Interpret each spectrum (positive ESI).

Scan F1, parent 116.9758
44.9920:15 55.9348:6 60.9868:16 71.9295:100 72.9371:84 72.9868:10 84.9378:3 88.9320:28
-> Likely inorganic or metal-containing ion. Estimated probability 0.80.

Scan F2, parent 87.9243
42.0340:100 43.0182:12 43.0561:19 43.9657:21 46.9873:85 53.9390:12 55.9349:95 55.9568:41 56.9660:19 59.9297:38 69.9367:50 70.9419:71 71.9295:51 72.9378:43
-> Likely inorganic or metal-containing ion. Estimated probability 0.80.

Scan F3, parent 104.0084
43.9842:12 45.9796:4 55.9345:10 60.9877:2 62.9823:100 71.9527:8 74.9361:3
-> Likely inorganic or metal-containing ion. Estimated probability 0.80.

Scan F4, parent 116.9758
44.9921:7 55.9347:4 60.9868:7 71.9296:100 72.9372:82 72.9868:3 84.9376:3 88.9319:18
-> Likely inorganic or metal-containing ion. Estimated probability 0.80.

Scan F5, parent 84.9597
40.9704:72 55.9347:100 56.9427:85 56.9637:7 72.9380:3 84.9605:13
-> Likely inorganic or metal-containing ion. Estimated probability 0.80.

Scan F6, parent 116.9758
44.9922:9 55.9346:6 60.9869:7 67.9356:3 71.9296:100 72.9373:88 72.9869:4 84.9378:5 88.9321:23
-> Likely inorganic or metal-containing ion. Estimated probability 0.80.

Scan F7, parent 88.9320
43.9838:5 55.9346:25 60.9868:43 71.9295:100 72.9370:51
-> Likely inorganic or metal-containing ion. Estimated probability 0.80.

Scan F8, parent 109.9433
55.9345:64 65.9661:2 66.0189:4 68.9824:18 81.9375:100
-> Likely inorganic or metal-containing ion. Estimated probability 0.80.

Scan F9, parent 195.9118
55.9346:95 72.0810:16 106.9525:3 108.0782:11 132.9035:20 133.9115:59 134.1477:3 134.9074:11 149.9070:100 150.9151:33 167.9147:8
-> Likely inorganic or metal-containing ion. Estimated probability 0.80.

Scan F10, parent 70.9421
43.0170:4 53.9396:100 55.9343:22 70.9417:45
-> Likely inorganic or metal-containing ion. This scan alone may not settle the call. Estimated probability 0.77.

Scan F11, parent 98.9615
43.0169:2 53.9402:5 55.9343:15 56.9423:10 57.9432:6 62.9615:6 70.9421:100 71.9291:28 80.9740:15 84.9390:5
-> Likely inorganic or metal-containing ion. Estimated probability 0.80.

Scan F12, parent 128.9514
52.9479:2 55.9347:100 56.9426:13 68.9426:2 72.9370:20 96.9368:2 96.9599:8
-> Likely inorganic or metal-containing ion. Estimated probability 0.80.

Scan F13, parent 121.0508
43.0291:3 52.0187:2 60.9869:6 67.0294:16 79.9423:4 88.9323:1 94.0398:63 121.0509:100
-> [M+H]+ of C5H4N4, probably Purine, c1ncc2nc[nH]c2n1. Class: Diazines. Estimated probability 0.80.
Structure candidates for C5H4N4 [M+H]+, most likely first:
Purine, c1ncc2nc[nH]c2n1: 0.80
4-aminopyrimidine-5-carbonitrile, N#Cc1cncnc1N: 0.04
1H-pyrrolo[2,3-d]imidazol-5-imine, N=C1C=c2[nH]cnc2=N1: 0.03
not listed: 0.13
Peaks:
121.0509 = C5H5N4+ precursor
94.0398 = C4H4N3+ (HCN lost)
67.0294 = C3H3N2+ (C2H2N2 lost)

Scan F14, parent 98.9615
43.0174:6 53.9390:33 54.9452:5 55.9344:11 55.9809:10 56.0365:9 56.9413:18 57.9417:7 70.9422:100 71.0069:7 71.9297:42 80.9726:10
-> Likely inorganic or metal-containing ion. Estimated probability 0.80.

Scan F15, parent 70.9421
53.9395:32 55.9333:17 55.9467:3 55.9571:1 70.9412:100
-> Likely inorganic or metal-containing ion. Estimated probability 0.80.

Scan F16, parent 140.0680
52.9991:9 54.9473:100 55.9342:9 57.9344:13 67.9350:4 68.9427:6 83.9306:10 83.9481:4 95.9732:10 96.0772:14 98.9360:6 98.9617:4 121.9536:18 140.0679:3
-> Tentative composition C5H11NNaO2+. This spectrum alone may not be enough to confirm it. Much of the strong signal is not assigned to this ion.

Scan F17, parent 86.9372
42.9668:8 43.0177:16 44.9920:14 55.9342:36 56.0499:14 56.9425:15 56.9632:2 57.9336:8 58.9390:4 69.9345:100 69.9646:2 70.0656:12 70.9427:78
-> No confident formula. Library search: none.

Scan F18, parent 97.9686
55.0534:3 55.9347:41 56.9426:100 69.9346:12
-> Likely inorganic or metal-containing ion. Estimated probability 0.80.

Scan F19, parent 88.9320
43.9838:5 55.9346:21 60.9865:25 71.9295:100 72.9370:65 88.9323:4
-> Likely inorganic or metal-containing ion. Estimated probability 0.80.

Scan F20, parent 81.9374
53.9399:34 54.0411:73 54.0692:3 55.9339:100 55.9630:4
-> Likely inorganic or metal-containing ion. Estimated probability 0.65.

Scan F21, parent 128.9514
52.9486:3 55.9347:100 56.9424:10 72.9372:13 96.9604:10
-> Likely inorganic or metal-containing ion. Estimated probability 0.80.

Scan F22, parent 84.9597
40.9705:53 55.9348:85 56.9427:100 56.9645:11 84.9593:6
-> Likely inorganic or metal-containing ion. Estimated probability 0.80.

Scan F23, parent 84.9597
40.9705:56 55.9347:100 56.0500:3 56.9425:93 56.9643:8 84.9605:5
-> Likely inorganic or metal-containing ion. Estimated probability 0.80.

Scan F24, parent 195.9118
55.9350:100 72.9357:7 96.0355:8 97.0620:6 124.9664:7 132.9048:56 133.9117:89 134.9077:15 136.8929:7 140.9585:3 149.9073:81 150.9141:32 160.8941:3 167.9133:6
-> Likely inorganic or metal-containing ion. Estimated probability 0.80.

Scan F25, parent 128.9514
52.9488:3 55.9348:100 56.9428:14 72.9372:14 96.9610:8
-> Likely inorganic or metal-containing ion. Estimated probability 0.80.

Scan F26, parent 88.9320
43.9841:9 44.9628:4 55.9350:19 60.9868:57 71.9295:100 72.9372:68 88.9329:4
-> Likely inorganic or metal-containing ion. Estimated probability 0.80.

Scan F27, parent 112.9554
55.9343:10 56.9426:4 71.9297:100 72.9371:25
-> Likely inorganic or metal-containing ion. Estimated probability 0.80.

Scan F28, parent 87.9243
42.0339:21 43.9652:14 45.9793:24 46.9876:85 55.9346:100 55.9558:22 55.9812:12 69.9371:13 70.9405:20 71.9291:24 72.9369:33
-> Likely inorganic or metal-containing ion. Estimated probability 0.80.

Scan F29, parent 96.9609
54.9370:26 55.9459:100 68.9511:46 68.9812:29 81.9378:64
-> Likely inorganic or metal-containing ion. Estimated probability 0.80.

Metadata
Species: Homo sapiens
Instrument: 6545 Q-TOF LC/MS
Study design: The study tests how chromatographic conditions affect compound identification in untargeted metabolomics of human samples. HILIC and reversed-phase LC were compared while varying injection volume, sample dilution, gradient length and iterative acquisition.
This injection: dose: 05 uL injection
Study: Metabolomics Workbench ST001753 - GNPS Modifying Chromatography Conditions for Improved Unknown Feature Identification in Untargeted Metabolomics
